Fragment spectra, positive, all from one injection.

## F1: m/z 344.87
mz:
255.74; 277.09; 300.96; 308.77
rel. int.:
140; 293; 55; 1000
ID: Likely inorganic or metal-containing ion. (p = 0.65). RT = 1.4 min

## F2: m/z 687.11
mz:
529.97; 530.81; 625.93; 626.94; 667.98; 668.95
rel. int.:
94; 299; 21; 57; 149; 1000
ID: Likely inorganic or metal-containing ion. (p = 0.65). RT = 9.4 min

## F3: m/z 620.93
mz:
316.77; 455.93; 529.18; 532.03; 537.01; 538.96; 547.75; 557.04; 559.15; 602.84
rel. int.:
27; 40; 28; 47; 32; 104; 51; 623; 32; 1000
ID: Likely inorganic or metal-containing ion. (p = 0.65). RT = 9.6 min

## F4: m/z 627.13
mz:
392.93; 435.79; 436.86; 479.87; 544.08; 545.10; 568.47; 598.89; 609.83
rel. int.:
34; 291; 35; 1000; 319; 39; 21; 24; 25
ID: Likely inorganic or metal-containing ion. (p = 0.65). RT = 10.4 min

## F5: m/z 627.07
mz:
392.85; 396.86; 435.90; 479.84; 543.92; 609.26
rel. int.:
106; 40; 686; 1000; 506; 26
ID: Likely inorganic or metal-containing ion. (p = 0.65). RT = 10.6 min

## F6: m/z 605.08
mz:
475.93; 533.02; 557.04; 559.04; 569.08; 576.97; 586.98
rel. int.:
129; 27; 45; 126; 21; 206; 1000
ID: Likely inorganic or metal-containing ion. (p = 0.65). RT = 11.2 min

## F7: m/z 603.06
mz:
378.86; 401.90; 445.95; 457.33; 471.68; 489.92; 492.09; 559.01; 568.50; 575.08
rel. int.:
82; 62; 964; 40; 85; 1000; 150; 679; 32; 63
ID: Likely inorganic or metal-containing ion. (p = 0.65). RT = 12.2 min

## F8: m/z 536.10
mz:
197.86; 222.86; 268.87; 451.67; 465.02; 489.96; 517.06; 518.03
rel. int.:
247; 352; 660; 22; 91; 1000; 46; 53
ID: Likely inorganic or metal-containing ion. (p = 0.65). RT = 12.8 min

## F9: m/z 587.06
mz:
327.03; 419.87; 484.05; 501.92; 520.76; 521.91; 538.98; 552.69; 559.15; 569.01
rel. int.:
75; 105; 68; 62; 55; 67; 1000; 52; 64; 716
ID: Likely inorganic or metal-containing ion. (p = 0.65). RT = 13.4 min

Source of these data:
Organism: Microcystis aeruginosa
Instrument: LCQ Classic
Title: Microcystis aeruginosa
Keywords: proteomics
Accession: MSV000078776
